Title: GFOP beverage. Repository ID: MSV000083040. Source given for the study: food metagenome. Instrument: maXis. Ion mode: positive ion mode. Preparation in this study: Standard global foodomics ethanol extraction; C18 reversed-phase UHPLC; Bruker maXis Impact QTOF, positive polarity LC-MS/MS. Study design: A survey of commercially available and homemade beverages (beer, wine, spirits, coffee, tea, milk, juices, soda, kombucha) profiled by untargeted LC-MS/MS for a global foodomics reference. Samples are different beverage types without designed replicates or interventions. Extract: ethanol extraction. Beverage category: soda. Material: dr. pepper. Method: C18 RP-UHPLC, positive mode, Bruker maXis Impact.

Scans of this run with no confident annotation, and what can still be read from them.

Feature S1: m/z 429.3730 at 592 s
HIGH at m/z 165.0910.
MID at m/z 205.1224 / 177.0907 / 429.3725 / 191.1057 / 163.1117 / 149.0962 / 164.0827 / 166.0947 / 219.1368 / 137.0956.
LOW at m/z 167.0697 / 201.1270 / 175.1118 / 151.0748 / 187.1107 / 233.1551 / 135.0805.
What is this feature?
Fragments: 205.1224 C13H17O2+, 177.0907 C11H13O2+, 165.0910 C10H13O2+. Ion formula probably C29H49O2+. (p = 0.58).
Possible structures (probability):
- Cc1c(C)c2c(c(C)c1O)C=CC(C)(CCCC(C)CCCC(C)CCCC(C)C)O2 as [M+H]+ 0.30
- Tocopherylquinone, CC1=C(C)C(=O)C(CCC(C)(O)CCCC(C)CCCC(C)CCCC(C)C)=C(C)C1=O as [M+H-H2O]+ 0.07
- not listed 0.63

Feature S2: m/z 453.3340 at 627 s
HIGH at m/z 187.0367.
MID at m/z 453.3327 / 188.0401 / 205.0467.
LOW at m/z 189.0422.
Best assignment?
Ion formula probably C28H46NaO3+. (p = 0.58).
Possible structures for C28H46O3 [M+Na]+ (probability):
- Cc1c(O)cc2c(c1C=O)OC(C)(CCCC(C)CCCC(C)CCCC(C)C)CC2 0.11
- Cc1cc(O)c(C=O)c2c1OC(C)(CCCC(C)CCCC(C)CCCC(C)C)CC2 0.10
- CC(=O)c1c(O)ccc2c1OC(C)(CCCC(C)CCCC(C)CCCC(C)C)CC2 0.06
- CC(=O)c1cc2c(cc1O)OC(C)(CCCC(C)CCCC(C)CCCC(C)C)CC2 0.04
- not listed 0.69

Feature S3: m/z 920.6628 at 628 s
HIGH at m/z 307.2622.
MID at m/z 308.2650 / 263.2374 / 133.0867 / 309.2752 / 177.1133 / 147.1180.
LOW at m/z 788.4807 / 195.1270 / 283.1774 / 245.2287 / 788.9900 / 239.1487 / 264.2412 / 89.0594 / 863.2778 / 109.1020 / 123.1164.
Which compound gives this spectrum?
Small ions: 147.1180 C11H15+.

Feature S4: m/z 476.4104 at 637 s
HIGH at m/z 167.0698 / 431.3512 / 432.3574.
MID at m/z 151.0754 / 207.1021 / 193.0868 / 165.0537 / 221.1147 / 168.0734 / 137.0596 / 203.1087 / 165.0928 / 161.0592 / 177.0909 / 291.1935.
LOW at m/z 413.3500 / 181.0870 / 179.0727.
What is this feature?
Formula candidates: C30H54NO3+ 0.79. If right, neutral C30H53NO3, [M+H]+. Assuming C30H54NO3+: peaks explained: 431.3512 C28H47O3+, 167.0698 C9H11O3+, 151.0754 C9H11O2+.

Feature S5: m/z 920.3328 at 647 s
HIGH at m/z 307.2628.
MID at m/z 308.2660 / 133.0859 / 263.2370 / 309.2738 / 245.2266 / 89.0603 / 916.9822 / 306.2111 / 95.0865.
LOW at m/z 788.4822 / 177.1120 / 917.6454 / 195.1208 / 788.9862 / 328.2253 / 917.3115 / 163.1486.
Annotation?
Small ions: 95.0865 C7H11+, 89.0603 C4H9O2+.

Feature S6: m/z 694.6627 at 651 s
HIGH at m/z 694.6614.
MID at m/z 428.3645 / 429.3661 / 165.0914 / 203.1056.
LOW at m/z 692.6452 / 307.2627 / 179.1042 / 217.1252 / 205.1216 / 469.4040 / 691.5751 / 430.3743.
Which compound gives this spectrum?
Formula candidates: C44H89NO2P+ 0.17.

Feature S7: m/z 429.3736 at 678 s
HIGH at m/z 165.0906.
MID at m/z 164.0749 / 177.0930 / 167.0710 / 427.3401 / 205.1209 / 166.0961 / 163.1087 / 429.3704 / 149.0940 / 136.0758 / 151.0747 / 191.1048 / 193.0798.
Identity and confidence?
Ion formula probably C29H49O2+. The call may need more than this one scan. (p = 0.82).
Possible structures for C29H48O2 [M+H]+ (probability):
- CCC(CCC(C)C1CCC2C3C(=O)C=C4CC(O)CCC4(C)C3CCC12C)C(C)C 0.26
- Stigmastane-3,6-dione, CCC(CCC(C)C1CCC2C3CC(=O)C4CC(=O)CCC4(C)C3CCC12C)C(C)C 0.04
- CCC(CCC(C)C1CCC2C3C(C=O)=C4CC(O)CCC4(C)C3CCC12C)C(C)C 0.04
- CCC(CCC(C)C1CCC2C3C(=O)C(=O)C4CCCCC4(C)C3CCC12C)C(C)C 0.03
- not listed 0.63

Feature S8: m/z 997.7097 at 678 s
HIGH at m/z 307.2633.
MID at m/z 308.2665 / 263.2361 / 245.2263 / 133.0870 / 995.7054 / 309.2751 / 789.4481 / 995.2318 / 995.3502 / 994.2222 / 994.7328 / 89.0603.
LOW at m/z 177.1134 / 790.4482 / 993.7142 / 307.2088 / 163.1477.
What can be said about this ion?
Small ions: 89.0603 C4H9O2+.

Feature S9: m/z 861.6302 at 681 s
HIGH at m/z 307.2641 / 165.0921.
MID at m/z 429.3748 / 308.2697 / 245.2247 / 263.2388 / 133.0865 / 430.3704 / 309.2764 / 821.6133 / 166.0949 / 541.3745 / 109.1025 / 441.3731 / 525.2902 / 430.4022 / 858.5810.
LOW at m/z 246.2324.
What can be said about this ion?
Small ions: 165.0921 C10H13O2+.

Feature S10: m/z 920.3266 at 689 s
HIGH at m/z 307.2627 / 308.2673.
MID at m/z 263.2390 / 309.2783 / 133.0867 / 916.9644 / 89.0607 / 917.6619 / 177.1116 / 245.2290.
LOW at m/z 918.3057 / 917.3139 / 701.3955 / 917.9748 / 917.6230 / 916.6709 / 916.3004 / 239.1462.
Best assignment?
Small ions: 89.0607 C4H9O2+.

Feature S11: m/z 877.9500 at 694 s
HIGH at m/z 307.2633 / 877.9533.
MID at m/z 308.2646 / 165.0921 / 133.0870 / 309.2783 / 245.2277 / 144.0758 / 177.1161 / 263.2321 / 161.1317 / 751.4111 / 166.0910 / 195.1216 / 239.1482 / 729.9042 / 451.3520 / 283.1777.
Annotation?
Small ions: 165.0921 C10H13O2+.

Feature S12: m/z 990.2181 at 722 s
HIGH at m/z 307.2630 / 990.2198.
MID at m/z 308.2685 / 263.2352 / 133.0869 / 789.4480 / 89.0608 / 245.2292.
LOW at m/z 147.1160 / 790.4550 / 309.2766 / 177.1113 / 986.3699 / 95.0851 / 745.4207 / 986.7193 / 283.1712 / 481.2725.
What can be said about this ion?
Small ions: 89.0608 C4H9O2+.

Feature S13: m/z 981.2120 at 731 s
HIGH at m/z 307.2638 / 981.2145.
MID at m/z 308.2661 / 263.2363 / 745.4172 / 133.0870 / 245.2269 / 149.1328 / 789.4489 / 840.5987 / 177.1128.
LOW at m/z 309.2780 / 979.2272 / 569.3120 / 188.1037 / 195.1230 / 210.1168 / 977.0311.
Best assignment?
Small ions: 149.1328 C11H17+.

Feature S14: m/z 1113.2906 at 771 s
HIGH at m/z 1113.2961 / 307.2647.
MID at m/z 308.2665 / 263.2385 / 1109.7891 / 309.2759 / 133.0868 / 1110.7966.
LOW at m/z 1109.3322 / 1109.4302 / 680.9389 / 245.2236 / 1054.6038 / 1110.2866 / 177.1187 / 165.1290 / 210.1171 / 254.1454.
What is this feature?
No confident match or formula.

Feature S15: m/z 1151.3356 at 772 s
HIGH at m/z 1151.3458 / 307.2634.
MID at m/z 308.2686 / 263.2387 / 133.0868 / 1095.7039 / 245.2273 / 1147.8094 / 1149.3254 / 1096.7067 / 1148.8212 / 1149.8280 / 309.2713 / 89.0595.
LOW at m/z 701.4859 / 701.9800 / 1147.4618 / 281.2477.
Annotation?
Small ions: 89.0595 C4H9O2+.

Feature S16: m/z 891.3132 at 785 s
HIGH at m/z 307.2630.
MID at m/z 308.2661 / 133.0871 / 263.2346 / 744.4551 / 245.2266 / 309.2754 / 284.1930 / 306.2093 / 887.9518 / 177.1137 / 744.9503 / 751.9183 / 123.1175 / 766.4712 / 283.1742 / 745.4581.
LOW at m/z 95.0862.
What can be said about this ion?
Small ions: 123.1175 C9H15+.

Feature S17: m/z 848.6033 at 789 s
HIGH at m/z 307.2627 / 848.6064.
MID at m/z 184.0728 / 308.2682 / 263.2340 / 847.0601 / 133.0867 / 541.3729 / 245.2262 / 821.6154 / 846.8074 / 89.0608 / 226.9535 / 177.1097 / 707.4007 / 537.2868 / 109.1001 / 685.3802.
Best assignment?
Small ions: 89.0608 C4H9O2+.

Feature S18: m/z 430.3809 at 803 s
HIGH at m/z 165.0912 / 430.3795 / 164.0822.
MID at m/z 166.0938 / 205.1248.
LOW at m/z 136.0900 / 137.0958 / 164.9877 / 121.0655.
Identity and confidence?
Formula candidates: C25H53NO2P+ 0.09.
